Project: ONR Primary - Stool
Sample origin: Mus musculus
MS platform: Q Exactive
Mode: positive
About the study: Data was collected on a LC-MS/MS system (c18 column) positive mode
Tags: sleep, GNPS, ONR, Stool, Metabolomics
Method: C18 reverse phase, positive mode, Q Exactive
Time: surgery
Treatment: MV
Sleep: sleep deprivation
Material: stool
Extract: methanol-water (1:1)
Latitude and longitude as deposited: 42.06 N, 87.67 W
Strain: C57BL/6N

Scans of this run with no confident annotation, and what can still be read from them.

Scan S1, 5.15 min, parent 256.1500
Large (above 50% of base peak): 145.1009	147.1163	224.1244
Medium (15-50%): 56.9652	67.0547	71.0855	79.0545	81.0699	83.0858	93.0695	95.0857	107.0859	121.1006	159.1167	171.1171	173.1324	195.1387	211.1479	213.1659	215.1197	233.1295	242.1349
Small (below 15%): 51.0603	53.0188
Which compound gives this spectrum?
Precursor loses CH4O to 224.1244. Low-mass fragments fit 107.0859 C8H11+, 95.0857 C7H11+, 83.0858 C6H11+, 79.0545 C6H7+, 71.0855 C5H11+, 67.0547 C5H7+. Formula: undetermined. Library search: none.

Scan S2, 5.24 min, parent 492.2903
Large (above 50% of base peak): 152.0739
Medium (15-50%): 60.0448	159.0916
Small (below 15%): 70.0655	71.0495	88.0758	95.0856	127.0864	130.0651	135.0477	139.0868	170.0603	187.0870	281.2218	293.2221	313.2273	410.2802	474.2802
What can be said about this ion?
Tentative composition C26H42N3O4S+. (p = 0.57).
Possible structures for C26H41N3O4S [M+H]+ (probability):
17% CCCCCCCCCC(=O)NC(Cc1c[nH]c2ccccc12)C(=O)NC(CO)CCS(C)=O (in silico)
83% not listed
Fragment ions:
60.0448 C2H6NO+
88.0758 C4H10NO+
130.0651 C9H8N+
135.0477 C5H11O2S+
152.0739 C5H14NO2S+
159.0916 C10H11N2+
187.0870 C11H11N2O+
281.2218 C16H29N2O2+
313.2273 C20H29N2O+
474.2802 C26H40N3O3S+ loss of H2O

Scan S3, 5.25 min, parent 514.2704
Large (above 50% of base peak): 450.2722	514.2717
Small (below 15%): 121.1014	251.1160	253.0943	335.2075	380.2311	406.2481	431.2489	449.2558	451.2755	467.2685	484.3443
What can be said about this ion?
Formula candidates: C26H41N3NaO4S+ (score 0.09, explains 85%). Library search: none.

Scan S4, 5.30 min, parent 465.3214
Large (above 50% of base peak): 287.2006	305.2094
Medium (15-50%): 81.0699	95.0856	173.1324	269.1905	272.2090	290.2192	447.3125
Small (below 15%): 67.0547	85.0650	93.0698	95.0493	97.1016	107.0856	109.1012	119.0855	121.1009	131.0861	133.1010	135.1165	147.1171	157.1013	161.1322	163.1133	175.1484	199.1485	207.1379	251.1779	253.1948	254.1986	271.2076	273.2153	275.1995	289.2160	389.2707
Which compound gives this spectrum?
Ion C27H45O6+, likely [M+H]+ of C27H44O6; structure open. Class: Steroids and steroid derivatives. (p = 0.90).
Fragment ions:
67.0547 C5H7+
81.0699 C6H9+
85.0650 C5H9O+
93.0698 C7H9+
95.0493 C6H7O+
95.0856 C7H11+
97.1016 C7H13+
107.0856 C8H11+
109.1012 C8H13+
119.0855 C9H11+
121.1009 C9H13+
131.0861 C10H11+
133.1010 C10H13+
135.1165 C10H15+
147.1171 C11H15+
157.1013 C12H13+
161.1322 C12H17+
173.1324 C13H17+
175.1484 C13H19+
199.1485 C15H19+
207.1379 C13H19O2+
253.1948 C19H25+
275.1995 C18H27O2+
287.2006 C19H27O2+
289.2160 C19H29O2+

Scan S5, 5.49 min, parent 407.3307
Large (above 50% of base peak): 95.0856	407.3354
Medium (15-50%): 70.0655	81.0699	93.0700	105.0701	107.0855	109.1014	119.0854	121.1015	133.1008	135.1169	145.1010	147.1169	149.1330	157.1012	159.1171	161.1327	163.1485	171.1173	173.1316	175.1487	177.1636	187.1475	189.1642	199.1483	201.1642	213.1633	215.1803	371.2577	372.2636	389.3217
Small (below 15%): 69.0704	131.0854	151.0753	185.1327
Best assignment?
Precursor loses H2O to 389.3217. Low-mass fragments fit 173.1316 C13H17+, 171.1173 C13H15+, 163.1485 C12H19+, 161.1327 C12H17+, 159.1171 C12H15+, 157.1012 C12H13+, 149.1330 C11H17+, 147.1169 C11H15+, 145.1010 C11H13+, 135.1169 C10H15+, 133.1008 C10H13+, 131.0854 C10H11+, 121.1015 C9H13+, 119.0854 C9H11+, 109.1014 C8H13+, 107.0855 C8H11+, 105.0701 C8H9+, 95.0856 C7H11+, 93.0700 C7H9+, 81.0699 C6H9+, 70.0655 C4H8N+, 69.0704 C5H9+. Formula: undetermined. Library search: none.

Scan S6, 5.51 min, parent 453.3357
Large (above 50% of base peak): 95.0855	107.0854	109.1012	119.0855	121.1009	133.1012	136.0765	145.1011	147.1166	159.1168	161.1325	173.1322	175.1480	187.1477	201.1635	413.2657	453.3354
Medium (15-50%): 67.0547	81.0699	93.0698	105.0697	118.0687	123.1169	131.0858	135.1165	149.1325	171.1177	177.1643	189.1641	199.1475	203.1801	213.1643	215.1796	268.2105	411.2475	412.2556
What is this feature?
Composition C30H45O3+; not identified further. Class: Prenol lipids. (p = 1.00).
Fragment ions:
67.0547 C5H7+
81.0699 C6H9+
93.0698 C7H9+
95.0855 C7H11+
105.0697 C8H9+
107.0854 C8H11+
109.1012 C8H13+
119.0855 C9H11+
121.1009 C9H13+
123.1169 C9H15+
131.0858 C10H11+
133.1012 C10H13+
135.1165 C10H15+
145.1011 C11H13+
147.1166 C11H15+
149.1325 C11H17+
159.1168 C12H15+
161.1325 C12H17+
171.1177 C13H15+
173.1322 C13H17+
175.1480 C13H19+
177.1643 C13H21+
187.1477 C14H19+
189.1641 C14H21+
199.1475 C15H19+
201.1635 C15H21+
203.1801 C15H23+
213.1643 C16H21+
215.1796 C16H23+
453.3354 C30H45O3+ precursor

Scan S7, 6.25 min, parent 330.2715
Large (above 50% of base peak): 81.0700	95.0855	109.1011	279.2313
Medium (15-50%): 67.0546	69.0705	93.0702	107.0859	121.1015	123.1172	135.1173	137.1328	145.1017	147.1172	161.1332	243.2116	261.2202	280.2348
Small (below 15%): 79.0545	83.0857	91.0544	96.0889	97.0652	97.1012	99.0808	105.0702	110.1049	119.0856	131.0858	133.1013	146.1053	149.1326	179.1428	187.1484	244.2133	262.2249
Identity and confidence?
Tentative composition C19H37O4+. The selected precursor is its M+1 isotope peak. (p = 0.81)

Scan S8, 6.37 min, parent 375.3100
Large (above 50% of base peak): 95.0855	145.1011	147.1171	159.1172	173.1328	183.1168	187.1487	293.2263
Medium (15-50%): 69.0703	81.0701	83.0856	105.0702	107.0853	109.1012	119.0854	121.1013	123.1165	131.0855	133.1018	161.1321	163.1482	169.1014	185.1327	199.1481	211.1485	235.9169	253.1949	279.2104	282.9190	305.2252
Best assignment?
Formula candidates: C21H43O5+ (score 0.76, explains 83%). The first would be C21H42O5 as [M+H]+. If C21H43O5+: peaks explained: 199.1481 C15H19+, 187.1487 C14H19+, 185.1327 C14H17+, 173.1328 C13H17+, 163.1482 C12H19+, 161.1321 C12H17+, 159.1172 C12H15+, 147.1171 C11H15+, 145.1011 C11H13+, 133.1018 C10H13+, 131.0855 C10H11+, 123.1165 C9H15+, 121.1013 C9H13+, 119.0854 C9H11+, 109.1012 C8H13+, 107.0853 C8H11+, 105.0702 C8H9+, 95.0855 C7H11+, 83.0856 C6H11+, 81.0701 C6H9+, 69.0703 C5H9+. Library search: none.

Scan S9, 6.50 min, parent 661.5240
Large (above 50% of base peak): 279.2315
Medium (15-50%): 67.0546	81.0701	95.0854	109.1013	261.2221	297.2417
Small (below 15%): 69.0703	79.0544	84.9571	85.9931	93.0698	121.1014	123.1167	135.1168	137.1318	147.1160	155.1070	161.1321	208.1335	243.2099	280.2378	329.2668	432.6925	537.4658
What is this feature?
Formula candidates: C37H73O9+ (score 0.86, explains 90%). The first would be C37H72O9 as [M+H]+. If C37H73O9+: fragment formulas: 297.2417 C18H33O3+, 279.2315 C18H31O2+, 261.2221 C18H29O+, 243.2099 C18H27+, 161.1321 C12H17+, 155.1070 C9H15O2+, 147.1160 C11H15+, 137.1318 C10H17+, 135.1168 C10H15+, 123.1167 C9H15+, 121.1014 C9H13+, 109.1013 C8H13+, 95.0854 C7H11+, 93.0698 C7H9+, 81.0701 C6H9+, 79.0544 C6H7+, 69.0703 C5H9+, 67.0546 C5H7+. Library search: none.

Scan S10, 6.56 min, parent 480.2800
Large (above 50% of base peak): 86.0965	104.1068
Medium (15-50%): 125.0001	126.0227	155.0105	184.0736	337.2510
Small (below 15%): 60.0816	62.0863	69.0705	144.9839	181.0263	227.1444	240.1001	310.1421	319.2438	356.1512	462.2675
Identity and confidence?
Low-mass fragments fit 104.1068 C5H14NO+, 86.0965 C5H12N+. Formula: undetermined. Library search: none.

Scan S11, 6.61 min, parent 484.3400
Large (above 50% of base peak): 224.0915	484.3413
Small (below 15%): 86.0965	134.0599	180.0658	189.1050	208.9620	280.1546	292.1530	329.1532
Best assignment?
Tentative composition C30H46NO4+. (p = 0.60).
Fragment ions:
86.0965 C5H12N+
134.0599 C8H8NO+
180.0658 C9H10NO3+
224.0915 C11H14NO4+
280.1546 C15H22NO4+
292.1530 C16H22NO4+
484.3413 C30H46NO4+ precursor

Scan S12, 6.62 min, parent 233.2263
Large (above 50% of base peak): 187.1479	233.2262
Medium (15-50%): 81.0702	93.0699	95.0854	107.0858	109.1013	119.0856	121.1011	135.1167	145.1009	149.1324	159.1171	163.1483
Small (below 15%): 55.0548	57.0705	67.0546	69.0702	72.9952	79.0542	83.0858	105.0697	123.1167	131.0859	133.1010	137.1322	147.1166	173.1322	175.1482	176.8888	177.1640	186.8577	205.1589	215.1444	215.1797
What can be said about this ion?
Tentative composition C17H29+. (p = 0.59).
Possible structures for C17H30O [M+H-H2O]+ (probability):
10% heptadeca-7,9,12-trien-6-ol, CCCCC=CCC=CC=CC(O)CCCCC
4% C=CCCCCCC(O)C=CC=CCCCCC (in silico)
86% not listed
Fragment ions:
55.0548 C4H7+
57.0705 C4H9+
67.0546 C5H7+
69.0702 C5H9+
81.0702 C6H9+
83.0858 C6H11+
93.0699 C7H9+
95.0854 C7H11+
105.0697 C8H9+
107.0858 C8H11+
109.1013 C8H13+
119.0856 C9H11+
121.1011 C9H13+
123.1167 C9H15+
133.1010 C10H13+
135.1167 C10H15+ loss of C7H14
137.1322 C10H17+ loss of C7H12
147.1166 C11H15+ loss of C6H14
149.1324 C11H17+ loss of C6H12
163.1483 C12H19+ loss of C5H10
175.1482 C13H19+ loss of C4H10
177.1640 C13H21+ loss of C4H8
233.2262 C17H29+ precursor

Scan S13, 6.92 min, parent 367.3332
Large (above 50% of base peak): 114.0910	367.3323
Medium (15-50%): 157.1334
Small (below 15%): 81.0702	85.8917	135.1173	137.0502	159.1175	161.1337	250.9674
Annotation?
Low-mass fragments fit 157.1334 C8H17N2O+, 135.1173 C10H15+, 114.0910 C6H12NO+, 81.0702 C6H9+. Formula: undetermined. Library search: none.

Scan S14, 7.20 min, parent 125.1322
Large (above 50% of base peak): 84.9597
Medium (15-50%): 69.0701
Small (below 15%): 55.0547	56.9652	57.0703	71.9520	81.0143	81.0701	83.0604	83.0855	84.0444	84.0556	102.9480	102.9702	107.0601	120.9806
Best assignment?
Composition C9H17+; not identified further.

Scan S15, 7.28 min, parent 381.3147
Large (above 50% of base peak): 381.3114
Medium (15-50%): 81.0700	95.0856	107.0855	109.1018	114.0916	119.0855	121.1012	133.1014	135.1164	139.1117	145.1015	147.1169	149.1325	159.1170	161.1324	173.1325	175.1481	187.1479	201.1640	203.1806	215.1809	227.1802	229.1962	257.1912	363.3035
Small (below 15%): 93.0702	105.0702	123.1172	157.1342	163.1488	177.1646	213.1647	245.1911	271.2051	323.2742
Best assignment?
Precursor loses H2O to 363.3035. Low-mass fragments fit 173.1325 C13H17+, 161.1324 C12H17+, 159.1170 C12H15+, 149.1325 C11H17+, 147.1169 C11H15+, 145.1015 C11H13+, 139.1117 C9H15O+, 135.1164 C10H15+, 133.1014 C10H13+, 123.1172 C9H15+, 121.1012 C9H13+, 119.0855 C9H11+, 114.0916 C6H12NO+, 107.0855 C8H11+, 105.0702 C8H9+, 95.0856 C7H11+, 93.0702 C7H9+, 81.0700 C6H9+. Formula: undetermined. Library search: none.

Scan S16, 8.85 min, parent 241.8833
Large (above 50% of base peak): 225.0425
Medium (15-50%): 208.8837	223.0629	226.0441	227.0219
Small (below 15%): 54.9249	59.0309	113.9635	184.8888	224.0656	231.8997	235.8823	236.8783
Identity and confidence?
Reads as siloxane background ion. (p = 0.95)
